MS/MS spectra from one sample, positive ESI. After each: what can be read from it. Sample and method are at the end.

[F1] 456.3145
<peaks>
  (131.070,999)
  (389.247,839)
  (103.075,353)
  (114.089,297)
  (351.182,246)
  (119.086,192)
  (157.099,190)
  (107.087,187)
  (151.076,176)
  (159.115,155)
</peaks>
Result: Best ion formula, uncertain: C21H46NO9+. This ion alone may not settle the call. Much of the strong signal is not assigned to this ion. RT 4.7 min.

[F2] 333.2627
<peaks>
  (95.085,999) (C7H11+)
  (121.101,863) (C9H13+)
  (93.070,732) (C7H9+)
  (135.117,625) (C10H15+)
  (109.101,582) (C8H13+)
  (107.086,475) (C8H11+)
  (261.219,417) (C18H29O+)
  (161.132,384) (C12H17+)
  (149.132,383) (C11H17+)
  (105.068,370)
</peaks>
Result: Tentatively 9,10,11-trihydroxyoctadecanoic acid, CCCCCCCC(O)C(O)C(O)CCCCCCCC(=O)O or a related isomer (C18H36O5, [M+H]+). Likely class: Fatty Acyls. RT 4.7 min.

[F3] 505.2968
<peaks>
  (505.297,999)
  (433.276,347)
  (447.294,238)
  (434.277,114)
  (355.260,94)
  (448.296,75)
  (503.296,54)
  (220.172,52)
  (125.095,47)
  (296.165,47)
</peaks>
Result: No confident match or formula. RT 4.8 min.

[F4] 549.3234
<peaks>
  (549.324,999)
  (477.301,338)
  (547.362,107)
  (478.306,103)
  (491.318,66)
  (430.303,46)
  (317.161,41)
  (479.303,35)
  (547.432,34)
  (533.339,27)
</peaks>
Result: Unassigned. RT 4.8 min.

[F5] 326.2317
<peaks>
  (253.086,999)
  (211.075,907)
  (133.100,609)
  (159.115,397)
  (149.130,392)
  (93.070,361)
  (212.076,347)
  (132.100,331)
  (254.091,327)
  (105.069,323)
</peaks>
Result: The ion is C18H32NO4+. A better scan would help confirm this. Much of the strong signal is not assigned to this ion. RT 4.8 min.

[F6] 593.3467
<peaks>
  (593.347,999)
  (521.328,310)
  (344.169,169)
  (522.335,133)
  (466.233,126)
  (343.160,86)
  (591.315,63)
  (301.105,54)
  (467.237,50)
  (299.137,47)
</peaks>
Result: No annotation. RT 4.8 min.

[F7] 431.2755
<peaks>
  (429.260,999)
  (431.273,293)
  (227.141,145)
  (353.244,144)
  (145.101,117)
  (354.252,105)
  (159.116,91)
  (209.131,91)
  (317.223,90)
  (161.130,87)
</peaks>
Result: The ion is C24H40NaO5+. A better scan would help confirm this. RT 4.9 min.

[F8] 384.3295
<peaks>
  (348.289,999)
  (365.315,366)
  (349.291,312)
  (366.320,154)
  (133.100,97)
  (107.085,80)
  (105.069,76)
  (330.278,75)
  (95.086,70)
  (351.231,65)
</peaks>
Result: By mass alone: 133.100 C10H13+, 107.085 C8H11+, 95.086 C7H11+. RT 5.0 min.

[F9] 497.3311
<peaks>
  (131.070,999) (C6H11O3+)
  (103.075,395) (C5H11O2+)
  (149.095,194) (C10H13O+)
  (211.146,100)
  (243.180,100)
  (123.113,98)
  (105.068,96)
  (117.093,94)
  (119.053,91)
  (145.101,86) (C11H13+)
</peaks>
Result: Likely formula C24H48O10 ([M+H]+, ion C24H49O10+). Likely class: Carboxylic acids and derivatives. This ion alone may not settle the call. RT 5.0 min.

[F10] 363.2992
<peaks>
  (166.085,999) (C9H12NO2+)
  (154.085,960) (C8H12NO2+)
  (208.098,650)
  (189.091,547) (C12H13O2+)
  (196.097,384)
  (206.118,243) (C12H16NO2+)
  (151.076,232) (C9H11O2+)
  (287.166,195)
  (346.271,184)
  (178.086,179) (C10H12NO2+)
</peaks>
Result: Best ion formula, uncertain: C22H39N2O2+. This ion alone may not settle the call. RT 5.1 min.

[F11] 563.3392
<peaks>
  (563.339,999) (precursor)
  (491.318,437) (C24H44N4NaO5+)
  (492.322,78)
  (561.335,77)
  (505.337,41)
  (139.113,38)
  (527.300,36)
  (209.127,35)
  (200.150,31)
  (183.113,29) (C9H15N2O2+)
</peaks>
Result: Best ion formula, uncertain: C27H48N4NaO7+. A better scan would help confirm this. RT 5.1 min.

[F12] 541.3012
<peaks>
  (251.176,999) (C14H23N2O2+)
  (279.171,403) (C15H23N2O3+)
  (138.090,366) (C8H12NO+)
  (120.078,213)
  (252.178,185)
  (207.151,184)
  (147.113,183) (C6H15N2O2+)
  (541.295,171)
  (263.142,162) (C19H19O+)
  (235.142,158) (C13H19N2O2+)
</peaks>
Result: Best ion formula, uncertain: C29H41N4O6+. A better scan would help confirm this. RT 5.1 min.

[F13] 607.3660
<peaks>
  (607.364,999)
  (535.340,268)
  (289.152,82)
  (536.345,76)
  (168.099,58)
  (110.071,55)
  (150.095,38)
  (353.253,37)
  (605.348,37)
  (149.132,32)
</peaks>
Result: By mass alone: 149.132 C11H17+. RT 5.1 min.

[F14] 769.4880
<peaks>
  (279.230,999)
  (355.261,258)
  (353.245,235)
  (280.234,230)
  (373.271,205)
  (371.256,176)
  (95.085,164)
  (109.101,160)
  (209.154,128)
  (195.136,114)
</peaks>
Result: By mass alone: 109.101 C8H13+. RT 5.1 min.

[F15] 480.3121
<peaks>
  (335.235,999) (C24H31O+)
  (335.186,732)
  (317.225,574) (C24H29+)
  (444.289,538)
  (353.198,518)
  (209.132,463) (C16H17+)
  (426.279,446)
  (227.143,421) (C16H19O+)
  (353.245,420) (C24H33O2+)
  (336.240,379)
</peaks>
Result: [M+H]+ of C27H45NO4S, probably CSCCNC(=O)CCC(C)C1CCC2C3C(=O)CC4CC(O)CCC4(C)C3CC(O)C12C. Likely class: Steroids and steroid derivatives. RT 5.1 min.
Possible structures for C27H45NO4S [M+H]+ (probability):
71% CSCCNC(=O)CCC(C)C1CCC2C3C(=O)CC4CC(O)CCC4(C)C3CC(O)C12C
29% something else

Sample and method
Organism or sample type: Mus musculus
Mass spectrometer: maXis
Treatment: drinking water only (control)
Method: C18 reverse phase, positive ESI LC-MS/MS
Time: day after treatment: d14
Material: feces
Treatment stage: Post-treatment
Tags: Metabolomics
